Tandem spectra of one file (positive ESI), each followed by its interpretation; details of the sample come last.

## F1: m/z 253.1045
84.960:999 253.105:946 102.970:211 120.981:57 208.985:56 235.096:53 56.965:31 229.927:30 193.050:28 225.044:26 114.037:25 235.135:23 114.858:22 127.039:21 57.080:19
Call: Likely inorganic or metal-containing ion. Estimated probability 0.80. RT = 1.7 min

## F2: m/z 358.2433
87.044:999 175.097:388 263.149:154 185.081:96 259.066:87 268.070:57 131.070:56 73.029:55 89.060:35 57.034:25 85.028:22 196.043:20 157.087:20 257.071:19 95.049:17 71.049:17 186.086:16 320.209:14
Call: By mass alone: 131.070 C6H11O3+, 87.044 C4H7O2+, 73.029 C3H5O2+. RT = 2.1 min

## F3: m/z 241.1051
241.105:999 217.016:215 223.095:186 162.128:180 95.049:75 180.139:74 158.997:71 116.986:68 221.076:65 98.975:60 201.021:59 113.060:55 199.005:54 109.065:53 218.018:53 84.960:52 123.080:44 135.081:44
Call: Mass differences fit H2O to 223.095. RT = 1.7 min

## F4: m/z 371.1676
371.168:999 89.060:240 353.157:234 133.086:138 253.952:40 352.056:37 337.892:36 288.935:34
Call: Tentative composition C16H28NaO8+. Estimated probability 0.90. RT = 1.9 min.
Annotated peaks: 371.168: precursor; 353.157: C16H26NaO7+ (loss of H2O); 133.086: C6H13O3+; 89.060: C4H9O2+

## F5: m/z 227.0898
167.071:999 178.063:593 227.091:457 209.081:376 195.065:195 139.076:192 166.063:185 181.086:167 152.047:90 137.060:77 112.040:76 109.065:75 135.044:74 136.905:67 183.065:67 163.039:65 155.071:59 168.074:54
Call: Likely formula C11H14O5 ([M+H]+, ion C11H15O5+). Estimated probability 0.83. RT = 2.1 min.
Annotated peaks: 227.091: precursor; 209.081: C11H13O4+ (loss of H2O); 195.065: C10H11O4+ (loss of CH4O); 183.065: C9H11O4+ (loss of C2H4O); 181.086: C10H13O3+ (loss of CH2O2); 178.063: C10H10O3+•; 167.071: C9H11O3+ (loss of C2H4O2); 166.063: C9H10O3+•; 163.039: C9H7O3+ (loss of C2H8O2); 155.071: C8H11O3+ (loss of C3H4O2); 139.076: C8H11O2+ (loss of C3H4O3); 137.060: C8H9O2+ (loss of C3H6O3); 135.044: C8H7O2+ (loss of C3H8O3); 109.065: C7H9O+

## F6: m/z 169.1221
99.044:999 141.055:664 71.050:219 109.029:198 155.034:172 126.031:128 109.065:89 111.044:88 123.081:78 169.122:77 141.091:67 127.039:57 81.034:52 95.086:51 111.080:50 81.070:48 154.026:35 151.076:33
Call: Likely formula C10H16O2 ([M+H]+, ion C10H17O2+). Estimated probability 0.85. RT = 2.0 min.
Annotated peaks: 169.122: precursor; 141.091: C8H13O2+ (loss of C2H4); 123.081: C8H11O+ (loss of C2H6O); 111.080: C7H11O+ (loss of C3H6O); 111.044: C6H7O2+ (loss of C4H10); 109.065: C7H9O+ (loss of C3H8O); 99.044: C5H7O2+ (loss of C5H10); 95.086: C7H11+ (loss of C3H6O2); 81.070: C6H9+ (loss of C4H8O2); 81.034: C5H5O+ (loss of C5H12O); 71.050: C4H7O+ (loss of C6H10O)

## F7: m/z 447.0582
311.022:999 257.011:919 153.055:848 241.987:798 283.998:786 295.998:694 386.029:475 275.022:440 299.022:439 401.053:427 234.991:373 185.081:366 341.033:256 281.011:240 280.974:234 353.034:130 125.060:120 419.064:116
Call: Mass differences fit CO to 419.064, CH2O2 to 401.053. By mass alone: 153.055 C8H9O3+, 125.060 C7H9O2+. Formula candidates: C17H19O12S+, score 0.17; C20H16ClN2O8+, score 0.13. RT = 1.9 min

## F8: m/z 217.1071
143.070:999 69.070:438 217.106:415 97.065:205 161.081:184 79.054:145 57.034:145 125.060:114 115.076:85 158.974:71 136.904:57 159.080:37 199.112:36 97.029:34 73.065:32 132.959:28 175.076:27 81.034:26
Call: Tentative composition C10H17O5+. Estimated probability 0.59. RT = 2.1 min.
Annotated peaks: 217.106: precursor; 161.081: C7H13O4+ (loss of C3H4O); 143.070: C7H11O3+ (loss of C3H6O2); 125.060: C7H9O2+ (loss of C3H8O3); 115.076: C6H11O2+; 97.065: C6H9O+; 79.054: C6H7+; 69.070: C5H9+; 57.034: C3H5O+

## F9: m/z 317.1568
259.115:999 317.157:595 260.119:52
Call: Tentative composition C13H26NaO7+. Estimated probability 0.66. RT = 2.0 min.
Annotated peaks: 317.157: precursor; 259.115: C10H20NaO6+ (loss of C3H6O)

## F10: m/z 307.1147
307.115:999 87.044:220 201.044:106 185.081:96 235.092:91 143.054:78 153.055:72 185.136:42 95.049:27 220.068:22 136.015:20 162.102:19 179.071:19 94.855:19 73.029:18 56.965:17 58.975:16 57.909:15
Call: Tentative composition C14H20NaO6+. This scan alone may not settle the call. Estimated probability 0.72. RT = 2.0 min.
Annotated peaks: 307.115: precursor; 185.081: C9H13O4+; 179.071: C10H11O3+; 153.055: C8H9O3+; 95.049: C6H7O+; 87.044: C4H7O2+; 73.029: C3H5O2+

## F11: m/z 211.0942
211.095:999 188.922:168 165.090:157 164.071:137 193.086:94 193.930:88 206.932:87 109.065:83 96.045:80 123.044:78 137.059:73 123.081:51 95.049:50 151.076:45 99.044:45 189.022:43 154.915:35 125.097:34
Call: Tentative composition C9H16NaO4+. The call may need more than this one scan. RT = 1.9 min

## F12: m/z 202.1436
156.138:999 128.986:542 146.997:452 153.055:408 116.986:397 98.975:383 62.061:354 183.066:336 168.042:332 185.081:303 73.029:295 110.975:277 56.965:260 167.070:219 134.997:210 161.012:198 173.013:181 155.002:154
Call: Likely formula C10H19NO3 ([M+H]+, ion C10H20NO3+). Much of the strong signal is not assigned to this ion. RT = 1.9 min

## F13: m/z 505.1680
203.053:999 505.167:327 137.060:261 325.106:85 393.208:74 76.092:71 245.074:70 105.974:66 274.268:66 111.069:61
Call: Tentatively Hovetrichoside A, COc1cc(C(CO)C(OC2OC(CO)C(O)C(O)C2O)c2ccc(O)c(OC)c2)ccc1O or a related isomer (C23H30O11, [M+Na]+). Estimated probability 0.59. RT = 1.9 min.
Possible structures for C23H30O11 [M+Na]+ (probability): Hovetrichoside A, COc1cc(C(CO)C(OC2OC(CO)C(O)C(O)C2O)c2ccc(O)c(OC)c2)ccc1O, p=0.59; something else, p=0.41
Annotated peaks: 505.167: precursor; 325.106: C17H18NaO5+; 203.053: C6H12NaO6+; 137.060: C8H9O2+

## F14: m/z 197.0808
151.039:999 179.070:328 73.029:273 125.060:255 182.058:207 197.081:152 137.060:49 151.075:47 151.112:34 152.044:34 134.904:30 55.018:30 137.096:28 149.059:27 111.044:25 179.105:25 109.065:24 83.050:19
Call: Tentatively beta-Hydroxypropiovanillone, COc1cc(C(=O)CCO)ccc1O (C10H12O4, [M+H]+). Likely class: Organooxygen compounds. Estimated probability 0.57. RT = 2.0 min.
Possible structures for C10H12O4 [M+H]+ (probability): beta-Hydroxypropiovanillone, COc1cc(C(=O)CCO)ccc1O, p=0.57; 3-hydroxy-1-(3-hydroxy-4-methoxyphenyl)propan-1-one, COc1ccc(C(=O)CCO)cc1O, p=0.03; something else, p=0.40
Annotated peaks: 197.081: precursor; 182.058: C9H10O4+•; 179.070: C10H11O3+ (loss of H2O); 151.075: C9H11O2+ (loss of CH2O2); 151.039: C8H7O3+ (loss of C2H6O); 137.060: C8H9O2+ (loss of C2H4O2); 125.060: C7H9O2+ (loss of C3H4O2); 73.029: C3H5O2+

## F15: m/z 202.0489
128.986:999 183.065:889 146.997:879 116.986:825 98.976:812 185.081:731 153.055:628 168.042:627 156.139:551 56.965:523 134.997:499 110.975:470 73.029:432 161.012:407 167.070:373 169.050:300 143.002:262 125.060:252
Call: By mass alone: 153.055 C8H9O3+, 125.060 C7H9O2+, 73.029 C3H5O2+. RT = 1.9 min

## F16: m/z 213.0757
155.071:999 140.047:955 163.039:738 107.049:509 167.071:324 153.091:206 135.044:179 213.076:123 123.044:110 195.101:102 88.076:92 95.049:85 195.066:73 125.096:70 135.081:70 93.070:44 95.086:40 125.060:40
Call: [M+H]+ of C10H12O5, probably Danielone, COc1cc(C(=O)CO)cc(OC)c1O. Likely class: Organooxygen compounds. Estimated probability 0.74. RT = 1.8 min.
Possible structures for C10H12O5 [M+H]+ (probability): Danielone, COc1cc(C(=O)CO)cc(OC)c1O, p=0.74; something else, p=0.26
Annotated peaks: 213.076: precursor; 195.066: C10H11O4+ (loss of H2O); 167.071: C9H11O3+ (loss of CH2O2); 163.039: C9H7O3+ (loss of CH6O2); 155.071: C8H11O3+ (*c1cc(OC)c(O)c(OC)c1); 140.047: C7H8O3+•; 135.081: C9H11O+ (loss of CH2O4); 135.044: C8H7O2+ methylenedioxybenzyl or methoxybenzoyl; 125.096: C8H13O+ (loss of C2O4); 123.044: C7H7O2+ (loss of C3H6O3); 107.049: C7H7O+; 95.086: C7H11+; 95.049: C6H7O+; 93.070: C7H9+

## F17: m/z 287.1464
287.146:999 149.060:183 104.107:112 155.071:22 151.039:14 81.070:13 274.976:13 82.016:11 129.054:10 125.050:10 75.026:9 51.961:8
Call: By mass alone: 104.107 C5H14NO+, 81.070 C6H9+. RT = 2.1 min

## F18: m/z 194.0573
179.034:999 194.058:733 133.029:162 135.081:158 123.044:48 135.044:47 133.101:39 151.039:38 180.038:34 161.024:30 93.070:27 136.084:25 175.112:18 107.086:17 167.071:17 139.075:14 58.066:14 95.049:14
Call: Reads as calcium adduct ion (CaC4H14N2O4+). Estimated probability 0.63. RT = 2.2 min

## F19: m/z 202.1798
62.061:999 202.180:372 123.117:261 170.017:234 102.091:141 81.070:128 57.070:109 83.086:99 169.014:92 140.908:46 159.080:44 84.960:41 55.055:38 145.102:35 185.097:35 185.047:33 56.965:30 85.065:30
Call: [M+H]+ of C11H23NO2, probably 4-Hydroxy-1-(2-hydroxyethyl)-2,2,6,6-tetramethylpiperidine, CC1(C)CC(O)CC(C)(C)N1CCO. Estimated probability 0.82. RT = 1.8 min.
Possible structures for C11H23NO2 [M+H]+ (probability): 4-Hydroxy-1-(2-hydroxyethyl)-2,2,6,6-tetramethylpiperidine, CC1(C)CC(O)CC(C)(C)N1CCO, p=0.82; something else, p=0.18
Annotated peaks: 202.180: precursor; 123.117: C9H15+ (loss of C2H9NO2); 102.091: C5H12NO+; 83.086: C6H11+; 81.070: C6H9+; 62.061: C2H8NO+; 57.070: C4H9+

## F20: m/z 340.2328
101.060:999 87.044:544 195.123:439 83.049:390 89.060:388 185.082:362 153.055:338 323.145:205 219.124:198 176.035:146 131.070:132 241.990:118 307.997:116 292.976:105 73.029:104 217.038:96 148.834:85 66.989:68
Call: Tentative composition C15H34NO7+. Estimated probability 0.68. RT = 2.0 min.
Annotated peaks: 195.123: C8H19O5+; 185.082: C9H13O4+; 153.055: C8H9O3+; 131.070: C6H11O3+; 101.060: C5H9O2+; 89.060: C4H9O2+; 87.044: C4H7O2+; 83.049: C5H7O+; 73.029: C3H5O2+

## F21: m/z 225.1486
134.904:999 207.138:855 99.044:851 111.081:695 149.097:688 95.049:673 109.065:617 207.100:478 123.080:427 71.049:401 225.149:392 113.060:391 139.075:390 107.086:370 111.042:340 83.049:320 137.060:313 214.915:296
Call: Likely formula C13H20O3 ([M+H]+, ion C13H21O3+). Estimated probability 0.92. RT = 2.0 min.
Annotated peaks: 225.149: precursor; 207.138: C13H19O2+ (loss of H2O); 149.097: C10H13O+ (loss of C3H8O2); 139.075: C8H11O2+ (loss of C5H10O); 137.060: C8H9O2+ (loss of C5H12O); 123.080: C8H11O+; 113.060: C6H9O2+; 111.081: C7H11O+; 109.065: C7H9O+; 107.086: C8H11+; 99.044: C5H7O2+; 95.049: C6H7O+; 83.049: C5H7O+; 71.049: C4H7O+

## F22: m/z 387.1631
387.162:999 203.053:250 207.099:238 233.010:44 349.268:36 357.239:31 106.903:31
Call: Tentative composition C16H28NaO9+. This scan alone may not settle the call. Estimated probability 0.71. RT = 1.9 min.
Annotated peaks: 387.162: precursor; 207.099: C10H16NaO3+; 203.053: C6H12NaO6+

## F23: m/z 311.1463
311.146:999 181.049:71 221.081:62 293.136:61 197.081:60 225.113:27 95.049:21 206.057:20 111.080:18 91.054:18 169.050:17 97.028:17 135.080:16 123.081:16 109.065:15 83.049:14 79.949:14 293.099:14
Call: Composition C14H24NaO6+; not identified further. This scan alone may not settle the call. Estimated probability 0.91. RT = 2.1 min.
Annotated peaks: 311.146: precursor; 293.136: C14H22NaO5+ (loss of H2O); 225.113: C12H17O4+ (loss of C2H7NaO2); 197.081: C10H13O4+; 169.050: C8H9O4+; 135.080: C9H11O+; 123.081: C8H11O+; 109.065: C7H9O+; 97.028: C5H5O2+; 95.049: C6H7O+; 91.054: C7H7+; 83.049: C5H7O+

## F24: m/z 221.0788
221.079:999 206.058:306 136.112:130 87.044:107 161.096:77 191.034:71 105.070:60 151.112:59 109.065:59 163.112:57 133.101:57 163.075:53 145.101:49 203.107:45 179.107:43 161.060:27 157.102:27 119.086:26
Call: Tentative composition C10H14NaO4+. This scan alone may not settle the call. RT = 2.0 min

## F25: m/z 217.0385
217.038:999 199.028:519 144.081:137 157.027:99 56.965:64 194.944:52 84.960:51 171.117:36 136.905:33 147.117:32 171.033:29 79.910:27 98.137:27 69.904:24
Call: Likely metal adduct ion. Estimated probability 0.60. RT = 1.9 min

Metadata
Mass spectrometer: Q Exactive
Study design: Study assesses how swabs used for collecting fecal samples affect LC-MS metabolomics. Swab types S1, S2 and S3 were extracted with water, ethanol or methanol at different concentrations, alongside swab-free blanks and fecal dilution series.
Run type: blank
Method: C18 RP-UHPLC Q Exactive positive
Dataset: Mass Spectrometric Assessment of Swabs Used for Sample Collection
